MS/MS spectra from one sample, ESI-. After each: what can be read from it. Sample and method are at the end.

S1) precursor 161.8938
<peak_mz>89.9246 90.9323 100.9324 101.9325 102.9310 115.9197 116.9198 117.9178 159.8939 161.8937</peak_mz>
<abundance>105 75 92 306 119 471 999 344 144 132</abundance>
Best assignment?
Likely inorganic or metal-containing ion. (p = 0.80) The spectrum may be mixed. RT = 15.2 min CE 24.

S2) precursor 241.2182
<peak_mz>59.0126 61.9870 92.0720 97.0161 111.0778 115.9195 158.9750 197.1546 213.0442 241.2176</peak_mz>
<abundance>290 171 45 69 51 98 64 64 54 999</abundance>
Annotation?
Unassigned. The spectrum may be mixed. RT = 15.2 min CE 24.

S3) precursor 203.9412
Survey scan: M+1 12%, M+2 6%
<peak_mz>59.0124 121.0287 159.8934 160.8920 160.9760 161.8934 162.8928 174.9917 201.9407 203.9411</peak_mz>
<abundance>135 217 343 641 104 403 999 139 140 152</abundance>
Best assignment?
Likely inorganic or metal-containing ion. (p = 0.80). RT = 15.3 min CE 24.

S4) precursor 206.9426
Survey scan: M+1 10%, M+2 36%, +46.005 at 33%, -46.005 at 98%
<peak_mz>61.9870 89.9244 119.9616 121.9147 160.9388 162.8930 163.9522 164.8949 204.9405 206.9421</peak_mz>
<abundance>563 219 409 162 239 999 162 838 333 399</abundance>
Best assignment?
Likely inorganic or metal-containing ion. (p = 0.80). RT = 15.3 min CE 24.

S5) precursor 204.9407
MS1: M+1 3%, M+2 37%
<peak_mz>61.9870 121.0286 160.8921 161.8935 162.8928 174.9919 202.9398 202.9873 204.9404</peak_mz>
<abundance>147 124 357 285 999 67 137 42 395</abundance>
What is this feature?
Likely inorganic or metal-containing ion. (p = 0.80). RT = 15.3 min CE 24.

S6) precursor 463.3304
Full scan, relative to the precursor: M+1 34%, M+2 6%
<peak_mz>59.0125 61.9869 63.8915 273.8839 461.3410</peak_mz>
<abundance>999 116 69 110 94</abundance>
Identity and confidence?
Tentative formulas, best first: C24H47O8- 0.13. RT = 15.3 min CE 24.

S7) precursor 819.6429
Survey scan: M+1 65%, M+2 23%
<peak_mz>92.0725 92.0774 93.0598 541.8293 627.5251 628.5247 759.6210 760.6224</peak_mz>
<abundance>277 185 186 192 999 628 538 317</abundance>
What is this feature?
Mass differences fit C2H4O2 to 759.6210. RT = 15.3 min CE 24.

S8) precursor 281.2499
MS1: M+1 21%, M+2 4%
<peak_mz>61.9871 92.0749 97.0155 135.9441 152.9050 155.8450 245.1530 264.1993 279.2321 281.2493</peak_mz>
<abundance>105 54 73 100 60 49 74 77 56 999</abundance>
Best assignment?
Best ion formula, uncertain: C18H33O2-. This scan alone may not settle the call. RT = 15.3 min CE 24.

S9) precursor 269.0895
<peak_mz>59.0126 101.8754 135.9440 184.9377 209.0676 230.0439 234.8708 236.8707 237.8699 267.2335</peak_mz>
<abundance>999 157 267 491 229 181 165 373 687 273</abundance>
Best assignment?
No annotation. The spectrum may be mixed. RT = 15.3 min CE 24.

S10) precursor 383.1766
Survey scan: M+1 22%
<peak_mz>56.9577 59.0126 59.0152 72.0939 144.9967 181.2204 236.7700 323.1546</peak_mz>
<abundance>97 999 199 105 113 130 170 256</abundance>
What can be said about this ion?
Mass differences fit C2H4O2 to 323.1546. Tentative formulas, best first: C16H33O6P2- 0.45. RT = 15.3 min CE 24.

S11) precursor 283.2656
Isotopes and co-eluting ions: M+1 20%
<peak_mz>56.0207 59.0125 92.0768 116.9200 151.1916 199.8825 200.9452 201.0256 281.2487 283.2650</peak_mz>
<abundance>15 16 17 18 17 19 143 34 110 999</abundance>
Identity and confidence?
The ion is C18H35O2-. This scan alone may not settle the call. RT = 15.3 min CE 24.

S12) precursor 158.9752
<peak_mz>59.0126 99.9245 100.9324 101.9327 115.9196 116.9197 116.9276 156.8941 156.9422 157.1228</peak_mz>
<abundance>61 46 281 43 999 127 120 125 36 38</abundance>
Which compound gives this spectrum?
Likely inorganic or metal-containing ion. (p = 0.80) The spectrum may be mixed. RT = 15.4 min CE 24.

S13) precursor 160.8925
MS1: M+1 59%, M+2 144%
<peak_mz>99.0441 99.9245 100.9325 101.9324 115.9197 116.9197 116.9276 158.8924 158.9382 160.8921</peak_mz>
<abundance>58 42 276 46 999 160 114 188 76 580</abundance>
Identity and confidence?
Likely inorganic or metal-containing ion. (p = 0.80). RT = 15.4 min CE 24.

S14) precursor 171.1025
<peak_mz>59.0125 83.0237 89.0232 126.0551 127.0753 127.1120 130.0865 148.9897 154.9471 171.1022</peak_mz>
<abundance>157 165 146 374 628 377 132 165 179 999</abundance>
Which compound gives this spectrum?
Best ion formula, uncertain: C9H15O3-. This scan alone may not settle the call. The spectrum may be mixed. RT = 15.4 min CE 24.

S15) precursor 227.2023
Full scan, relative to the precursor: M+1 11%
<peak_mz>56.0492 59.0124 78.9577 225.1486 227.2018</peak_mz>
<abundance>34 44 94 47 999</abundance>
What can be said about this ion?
Best ion formula, uncertain: C14H27O2-. RT = 15.4 min CE 24.

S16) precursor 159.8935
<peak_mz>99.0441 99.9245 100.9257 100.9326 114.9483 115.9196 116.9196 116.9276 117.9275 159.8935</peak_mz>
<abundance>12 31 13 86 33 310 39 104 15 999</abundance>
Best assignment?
Likely inorganic or metal-containing ion. (p = 0.80). RT = 15.4 min CE 24.

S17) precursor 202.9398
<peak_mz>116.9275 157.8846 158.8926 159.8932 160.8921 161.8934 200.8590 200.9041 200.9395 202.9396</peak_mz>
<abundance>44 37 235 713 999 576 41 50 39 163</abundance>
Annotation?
Likely inorganic or metal-containing ion. (p = 0.80) The spectrum may be mixed. RT = 15.5 min CE 24.

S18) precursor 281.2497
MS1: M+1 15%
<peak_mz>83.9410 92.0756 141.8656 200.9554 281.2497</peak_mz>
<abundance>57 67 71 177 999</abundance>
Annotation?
Best ion formula, uncertain: C18H33O2-. RT = 15.5 min CE 24.

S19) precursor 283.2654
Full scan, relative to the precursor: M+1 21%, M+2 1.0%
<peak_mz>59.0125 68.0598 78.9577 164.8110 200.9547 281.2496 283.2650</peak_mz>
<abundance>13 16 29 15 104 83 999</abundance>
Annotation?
C18H35O2-; most likely C18H36O2 as [M-H]-. No structure assigned. RT = 15.5 min CE 24.

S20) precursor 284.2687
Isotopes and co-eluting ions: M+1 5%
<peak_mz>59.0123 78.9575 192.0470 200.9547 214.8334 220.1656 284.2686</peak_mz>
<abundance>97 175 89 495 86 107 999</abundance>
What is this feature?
The ion is C18H35O2-. What was isolated is the M+1 isotope of that ion. RT = 15.5 min CE 24.

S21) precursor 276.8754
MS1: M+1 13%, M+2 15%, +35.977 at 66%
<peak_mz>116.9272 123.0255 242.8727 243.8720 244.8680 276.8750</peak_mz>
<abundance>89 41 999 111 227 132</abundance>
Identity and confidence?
Likely inorganic or metal-containing ion. (p = 0.80). RT = 15.5 min CE 24.

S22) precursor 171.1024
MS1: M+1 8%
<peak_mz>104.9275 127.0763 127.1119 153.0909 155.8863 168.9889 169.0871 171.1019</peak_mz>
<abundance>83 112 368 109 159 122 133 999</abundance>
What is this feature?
Best ion formula, uncertain: C9H15O3-. RT = 15.5 min CE 24.

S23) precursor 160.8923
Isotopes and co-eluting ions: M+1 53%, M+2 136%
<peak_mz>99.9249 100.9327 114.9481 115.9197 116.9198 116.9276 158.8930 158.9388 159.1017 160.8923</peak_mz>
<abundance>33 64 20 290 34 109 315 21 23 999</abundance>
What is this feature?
Likely inorganic or metal-containing ion. (p = 0.80). RT = 15.5 min CE 24.

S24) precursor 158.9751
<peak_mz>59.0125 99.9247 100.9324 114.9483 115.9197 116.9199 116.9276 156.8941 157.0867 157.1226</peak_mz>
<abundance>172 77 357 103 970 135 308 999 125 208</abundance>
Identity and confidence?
Likely inorganic or metal-containing ion. (p = 0.80) The spectrum may be mixed. RT = 15.5 min CE 24.

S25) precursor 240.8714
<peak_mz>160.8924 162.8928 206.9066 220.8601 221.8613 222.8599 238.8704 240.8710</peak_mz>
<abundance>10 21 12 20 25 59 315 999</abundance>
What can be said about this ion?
Likely inorganic or metal-containing ion. (p = 0.80). RT = 15.6 min CE 24.

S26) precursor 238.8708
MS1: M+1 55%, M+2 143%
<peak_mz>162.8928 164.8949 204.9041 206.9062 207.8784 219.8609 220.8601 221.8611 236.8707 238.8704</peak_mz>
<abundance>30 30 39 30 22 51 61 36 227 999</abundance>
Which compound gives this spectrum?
Likely inorganic or metal-containing ion. (p = 0.80). RT = 15.6 min CE 24.

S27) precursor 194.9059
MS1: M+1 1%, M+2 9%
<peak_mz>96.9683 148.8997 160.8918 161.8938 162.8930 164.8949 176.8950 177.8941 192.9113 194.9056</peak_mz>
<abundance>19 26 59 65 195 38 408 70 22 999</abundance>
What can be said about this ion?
Likely inorganic or metal-containing ion. (p = 0.80). RT = 15.6 min CE 24.

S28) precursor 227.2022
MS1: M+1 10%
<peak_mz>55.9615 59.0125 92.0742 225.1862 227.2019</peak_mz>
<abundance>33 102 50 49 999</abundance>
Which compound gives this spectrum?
C14H27O2-; most likely C14H28O2 as [M-H]-. No structure assigned. RT = 15.6 min CE 24.

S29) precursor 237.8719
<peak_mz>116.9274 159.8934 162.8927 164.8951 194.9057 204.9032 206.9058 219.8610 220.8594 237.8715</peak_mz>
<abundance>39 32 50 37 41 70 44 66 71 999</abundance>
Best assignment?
Likely inorganic or metal-containing ion. (p = 0.80). RT = 15.6 min CE 24.

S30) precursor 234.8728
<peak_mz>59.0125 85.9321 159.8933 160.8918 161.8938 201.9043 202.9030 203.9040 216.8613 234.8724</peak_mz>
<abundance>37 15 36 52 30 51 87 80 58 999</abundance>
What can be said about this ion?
Likely inorganic or metal-containing ion. (p = 0.80). RT = 15.6 min CE 24.

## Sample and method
Organism: Homo sapiens
Instrument: Thermo Q Exactive Orbitrap
Study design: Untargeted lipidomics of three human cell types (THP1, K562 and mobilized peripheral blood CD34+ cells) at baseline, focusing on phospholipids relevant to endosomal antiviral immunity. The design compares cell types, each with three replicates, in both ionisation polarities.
Sample metadata: genotype: IFITM3 overexpression; material: cultured cells; strain: K562; chromatography: Reversed phase; ACQUITY UPLC HSS T3 (150 x 2.1mm,1.8um); group: K562 Oe-IFITM3
Title: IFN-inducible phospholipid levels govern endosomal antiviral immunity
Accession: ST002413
